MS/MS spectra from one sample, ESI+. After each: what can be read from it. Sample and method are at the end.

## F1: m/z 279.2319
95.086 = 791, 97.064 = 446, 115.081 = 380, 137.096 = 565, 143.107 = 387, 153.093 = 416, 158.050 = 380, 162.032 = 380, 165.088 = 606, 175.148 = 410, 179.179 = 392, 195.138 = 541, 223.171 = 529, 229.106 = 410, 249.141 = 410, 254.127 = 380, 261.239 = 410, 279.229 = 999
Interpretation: Best ion formula, uncertain: C18H31O2+. Much of the strong signal is not assigned to this ion. Eluted at 4.9 min.

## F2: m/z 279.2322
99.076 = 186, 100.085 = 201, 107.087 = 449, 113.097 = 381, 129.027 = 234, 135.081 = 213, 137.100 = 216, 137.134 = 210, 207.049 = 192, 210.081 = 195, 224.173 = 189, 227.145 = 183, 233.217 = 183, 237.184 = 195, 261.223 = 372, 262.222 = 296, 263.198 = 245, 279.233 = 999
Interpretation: Best ion formula, uncertain: C18H31O2+. Much of the strong signal is not assigned to this ion. Eluted at 5.0 min.

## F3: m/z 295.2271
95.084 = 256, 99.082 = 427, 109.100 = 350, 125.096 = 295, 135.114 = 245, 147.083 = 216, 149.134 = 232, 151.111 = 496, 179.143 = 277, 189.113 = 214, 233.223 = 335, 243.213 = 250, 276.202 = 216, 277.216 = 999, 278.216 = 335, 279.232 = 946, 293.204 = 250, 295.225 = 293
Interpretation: The ion is C18H31O3+. Eluted at 5.1 min.

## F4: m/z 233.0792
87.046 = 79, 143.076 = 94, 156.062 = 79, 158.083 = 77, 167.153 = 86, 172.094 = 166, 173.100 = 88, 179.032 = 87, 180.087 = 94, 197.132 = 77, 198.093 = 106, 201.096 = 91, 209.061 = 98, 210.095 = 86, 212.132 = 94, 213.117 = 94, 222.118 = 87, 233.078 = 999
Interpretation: Best ion formula, uncertain: C11H14NaO4+. Another ion of the same compound would help confirm this. Eluted at 5.1 min.

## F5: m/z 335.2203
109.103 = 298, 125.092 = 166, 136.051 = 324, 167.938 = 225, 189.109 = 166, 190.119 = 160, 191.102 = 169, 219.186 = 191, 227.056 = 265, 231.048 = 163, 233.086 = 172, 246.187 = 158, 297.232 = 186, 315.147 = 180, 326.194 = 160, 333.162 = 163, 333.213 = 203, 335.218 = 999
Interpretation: Best ion formula, uncertain: C18H32NaO4+. Another ion of the same compound would help confirm this. Much of the strong signal is not assigned to this ion. Eluted at 5.1 min.

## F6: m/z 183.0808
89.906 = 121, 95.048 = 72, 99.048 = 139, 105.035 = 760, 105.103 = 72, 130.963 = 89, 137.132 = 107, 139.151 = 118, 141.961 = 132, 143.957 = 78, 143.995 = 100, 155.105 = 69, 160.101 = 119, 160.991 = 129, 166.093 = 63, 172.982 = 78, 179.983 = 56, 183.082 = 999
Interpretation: [M+H]+ of C13H10O; best candidate, uncertain: Benzophenone, O=C(c1ccccc1)c1ccccc1. Eluted at 5.2 min.

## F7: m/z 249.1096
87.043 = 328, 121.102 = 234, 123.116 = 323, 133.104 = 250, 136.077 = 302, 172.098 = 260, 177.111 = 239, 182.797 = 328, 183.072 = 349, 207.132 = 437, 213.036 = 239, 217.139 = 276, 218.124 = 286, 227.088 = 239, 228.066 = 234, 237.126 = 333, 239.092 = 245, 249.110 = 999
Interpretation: Best ion formula, uncertain: C12H18NaO4+. This scan alone may not settle the call. Much of the strong signal is not assigned to this ion. Eluted at 5.3 min.

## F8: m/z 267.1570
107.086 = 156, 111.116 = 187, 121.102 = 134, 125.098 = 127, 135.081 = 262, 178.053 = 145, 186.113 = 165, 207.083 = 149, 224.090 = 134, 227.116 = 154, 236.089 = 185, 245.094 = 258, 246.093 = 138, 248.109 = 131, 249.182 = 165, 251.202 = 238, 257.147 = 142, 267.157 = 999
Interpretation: Best ion formula, uncertain: C15H23O4+. This spectrum alone may not be enough to confirm it. Much of the strong signal is not assigned to this ion. Eluted at 5.3 min.

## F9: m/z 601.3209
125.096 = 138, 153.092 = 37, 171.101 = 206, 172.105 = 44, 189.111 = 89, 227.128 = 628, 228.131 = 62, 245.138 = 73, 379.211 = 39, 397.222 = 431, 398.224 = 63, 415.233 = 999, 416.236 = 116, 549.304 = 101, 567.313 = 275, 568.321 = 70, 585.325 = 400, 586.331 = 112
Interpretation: Ranked ion formulas (unconfirmed): C28H50NaO12+ (91% of fragment height). Eluted at 5.3 min.

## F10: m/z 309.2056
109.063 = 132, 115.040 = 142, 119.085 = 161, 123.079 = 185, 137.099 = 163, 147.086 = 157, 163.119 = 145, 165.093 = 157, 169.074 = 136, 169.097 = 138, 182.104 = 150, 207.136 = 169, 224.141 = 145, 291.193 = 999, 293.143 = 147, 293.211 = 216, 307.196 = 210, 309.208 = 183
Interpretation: Best ion formula, uncertain: C18H29O4+. This scan alone may not settle the call. Much of the strong signal is not assigned to this ion. Eluted at 5.4 min.

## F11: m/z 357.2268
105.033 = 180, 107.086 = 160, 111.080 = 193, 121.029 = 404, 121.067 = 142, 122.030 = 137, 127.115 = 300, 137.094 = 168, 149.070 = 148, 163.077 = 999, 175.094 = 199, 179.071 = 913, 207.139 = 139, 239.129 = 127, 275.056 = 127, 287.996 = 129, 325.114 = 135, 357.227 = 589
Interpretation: Low-mass fragments fit 107.086 C8H11+. Eluted at 5.4 min.

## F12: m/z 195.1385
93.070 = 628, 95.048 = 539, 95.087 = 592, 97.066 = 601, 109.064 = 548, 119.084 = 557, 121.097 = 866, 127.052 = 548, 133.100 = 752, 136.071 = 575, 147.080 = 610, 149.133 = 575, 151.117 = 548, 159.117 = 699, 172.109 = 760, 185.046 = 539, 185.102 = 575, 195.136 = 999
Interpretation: Best ion formula, uncertain: C12H19O2+. Much of the strong signal is not assigned to this ion. Eluted at 5.4 min.

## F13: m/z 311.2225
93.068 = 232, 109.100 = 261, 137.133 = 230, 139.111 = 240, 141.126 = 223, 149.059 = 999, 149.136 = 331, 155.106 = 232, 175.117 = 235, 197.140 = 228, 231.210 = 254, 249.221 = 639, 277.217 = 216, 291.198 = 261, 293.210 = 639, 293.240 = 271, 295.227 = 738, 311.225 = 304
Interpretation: Best ion formula, uncertain: C18H31O4+. Eluted at 5.5 min.
Assigned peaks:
93.068 = C7H9+
109.100 = C8H13+
137.133 = C10H17+
139.111 = C9H15O+
141.126 = C9H17O+
149.059 = C9H9O2+
155.106 = C9H15O2+
231.210 = C17H27+
249.221 = C17H29O+
293.210 = C18H29O3+
311.225 = C18H31O4+ precursor

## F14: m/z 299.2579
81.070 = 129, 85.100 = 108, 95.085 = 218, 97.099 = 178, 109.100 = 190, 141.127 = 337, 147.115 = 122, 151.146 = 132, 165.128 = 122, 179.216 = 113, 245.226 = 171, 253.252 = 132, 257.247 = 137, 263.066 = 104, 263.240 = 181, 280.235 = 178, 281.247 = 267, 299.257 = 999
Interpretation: The ion is C18H35O3+. Eluted at 5.7 min.

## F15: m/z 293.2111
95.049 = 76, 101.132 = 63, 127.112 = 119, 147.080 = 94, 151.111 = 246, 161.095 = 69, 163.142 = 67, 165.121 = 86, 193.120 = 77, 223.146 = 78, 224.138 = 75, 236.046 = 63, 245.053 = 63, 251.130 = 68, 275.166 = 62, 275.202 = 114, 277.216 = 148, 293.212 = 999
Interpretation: Best ion formula, uncertain: C18H29O3+. Eluted at 5.7 min.

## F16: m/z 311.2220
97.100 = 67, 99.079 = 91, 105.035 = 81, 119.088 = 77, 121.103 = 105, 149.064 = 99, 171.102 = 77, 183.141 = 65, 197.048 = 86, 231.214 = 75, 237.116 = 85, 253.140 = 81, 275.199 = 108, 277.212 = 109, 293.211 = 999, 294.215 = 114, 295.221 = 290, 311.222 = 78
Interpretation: Best ion formula, uncertain: C18H31O4+. Eluted at 5.7 min.
Chance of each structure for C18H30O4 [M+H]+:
Plymuthipyranone B, CCCCCCCCCC1CC(=O)C(=C(O)CCC)C(=O)O1 (0.13)
3-(1-hydroxyoctylidene)-6-pentyloxane-2,4-dione, CCCCCCCC(O)=C1C(=O)CC(CCCCC)OC1=O (0.05)
other (0.82)
Assigned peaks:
105.035 = C7H5O+
171.102 = C9H15O3+
275.199 = C18H27O2+
293.211 = C18H29O3+
311.222 = C18H31O4+ precursor

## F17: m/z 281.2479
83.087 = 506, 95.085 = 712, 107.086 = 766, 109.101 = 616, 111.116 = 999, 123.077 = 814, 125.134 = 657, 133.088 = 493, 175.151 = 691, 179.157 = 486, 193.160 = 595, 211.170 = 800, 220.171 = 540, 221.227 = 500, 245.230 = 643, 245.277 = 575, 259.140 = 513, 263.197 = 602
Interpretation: The ion is C18H33O2+. Eluted at 5.7 min.

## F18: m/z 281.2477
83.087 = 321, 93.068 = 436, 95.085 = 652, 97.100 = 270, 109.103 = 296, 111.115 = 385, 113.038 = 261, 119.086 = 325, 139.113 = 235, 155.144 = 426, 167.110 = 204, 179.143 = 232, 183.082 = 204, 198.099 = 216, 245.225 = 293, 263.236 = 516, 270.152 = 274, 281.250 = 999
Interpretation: The ion is C18H33O2+. Eluted at 5.8 min.

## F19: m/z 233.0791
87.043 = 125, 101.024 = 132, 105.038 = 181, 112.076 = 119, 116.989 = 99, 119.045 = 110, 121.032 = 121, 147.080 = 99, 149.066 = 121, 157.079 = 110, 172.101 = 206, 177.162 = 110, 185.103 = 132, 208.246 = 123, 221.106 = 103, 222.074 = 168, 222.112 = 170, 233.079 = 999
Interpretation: Best ion formula, uncertain: C11H14NaO4+. Another ion of the same compound would help confirm this. Much of the strong signal is not assigned to this ion. Eluted at 5.8 min.

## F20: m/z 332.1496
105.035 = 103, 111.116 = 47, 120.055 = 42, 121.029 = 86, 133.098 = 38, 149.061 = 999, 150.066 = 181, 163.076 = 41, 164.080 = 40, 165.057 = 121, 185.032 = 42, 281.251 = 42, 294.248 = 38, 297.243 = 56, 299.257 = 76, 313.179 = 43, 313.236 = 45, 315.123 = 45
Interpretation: C18H22NO5+; most likely C18H21NO5 as [M+H]+. No structure assigned. Eluted at 5.8 min.
Assigned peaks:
105.035 = C7H5O+
111.116 = C8H15+
121.029 = C7H5O2+
149.061 = C9H9O2+
163.076 = C10H11O2+
315.123 = C18H19O5+

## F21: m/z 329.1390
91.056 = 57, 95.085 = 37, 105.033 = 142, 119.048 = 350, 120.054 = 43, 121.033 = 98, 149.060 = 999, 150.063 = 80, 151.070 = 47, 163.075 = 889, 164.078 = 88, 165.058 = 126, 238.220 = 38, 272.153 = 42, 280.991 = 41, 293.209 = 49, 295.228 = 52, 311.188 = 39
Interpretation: Best ion formula, uncertain: C19H21O5+. This scan alone may not settle the call. Eluted at 5.8 min.
Assigned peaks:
105.033 = C7H5O+
119.048 = C8H7O+
149.060 = C9H9O2+
163.075 = C10H11O2+

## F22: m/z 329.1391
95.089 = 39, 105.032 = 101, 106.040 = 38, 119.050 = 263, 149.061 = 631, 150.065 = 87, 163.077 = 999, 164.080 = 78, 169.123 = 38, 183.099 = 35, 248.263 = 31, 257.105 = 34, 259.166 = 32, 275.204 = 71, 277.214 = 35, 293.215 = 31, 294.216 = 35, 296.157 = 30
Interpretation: [M+H]+ of C19H20O5; best candidate, uncertain: 2-(2-benzoyloxyethoxy)ethyl 4-methylbenzoate, Cc1ccc(C(=O)OCCOCCOC(=O)c2ccccc2)cc1. Likely class: Benzene and substituted derivatives. Eluted at 5.8 min.
Chance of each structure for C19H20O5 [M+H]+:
2-(2-benzoyloxyethoxy)ethyl 4-methylbenzoate, Cc1ccc(C(=O)OCCOCCOC(=O)c2ccccc2)cc1 (0.58)
other (0.42)
Assigned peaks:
105.032 = C7H5O+
119.050 = C8H7O+
149.061 = C9H9O2+
163.077 = C10H11O2+

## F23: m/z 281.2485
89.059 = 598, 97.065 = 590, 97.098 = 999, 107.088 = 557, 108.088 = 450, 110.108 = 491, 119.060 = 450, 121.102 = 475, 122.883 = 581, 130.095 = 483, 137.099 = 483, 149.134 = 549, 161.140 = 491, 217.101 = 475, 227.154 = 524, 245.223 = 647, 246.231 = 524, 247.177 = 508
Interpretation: Best ion formula, uncertain: C18H33O2+. Much of the strong signal is not assigned to this ion. Eluted at 5.8 min.

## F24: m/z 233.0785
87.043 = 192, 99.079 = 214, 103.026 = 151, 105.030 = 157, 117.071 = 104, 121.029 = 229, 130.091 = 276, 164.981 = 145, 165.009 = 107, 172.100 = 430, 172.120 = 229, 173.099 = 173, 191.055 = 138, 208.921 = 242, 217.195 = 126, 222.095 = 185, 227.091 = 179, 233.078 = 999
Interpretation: Best ion formula, uncertain: C11H14NaO4+. Another ion of the same compound would help confirm this. Much of the strong signal is not assigned to this ion. Eluted at 5.9 min.

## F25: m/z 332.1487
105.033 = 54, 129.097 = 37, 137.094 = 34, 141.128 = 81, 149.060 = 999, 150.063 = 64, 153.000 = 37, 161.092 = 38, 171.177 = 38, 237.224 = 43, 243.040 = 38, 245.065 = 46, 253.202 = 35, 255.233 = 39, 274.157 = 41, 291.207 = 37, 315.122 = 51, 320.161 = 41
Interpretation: Best ion formula, uncertain: C18H22NO5+. Eluted at 5.9 min.
Assigned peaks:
105.033 = C7H5O+
141.128 = C9H17O+
149.060 = C9H9O2+
315.122 = C18H19O5+

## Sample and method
Sample origin: Homo sapiens
Acquired on: maXis (Bruker Daltonics maXis series)
Preparation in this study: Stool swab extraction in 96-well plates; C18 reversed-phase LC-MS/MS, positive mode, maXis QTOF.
Sample: material: human stool
Dataset: High/Low Biomass Swab/Extraction Study - C18-LC-MS/MS - Positive polarity
Accession: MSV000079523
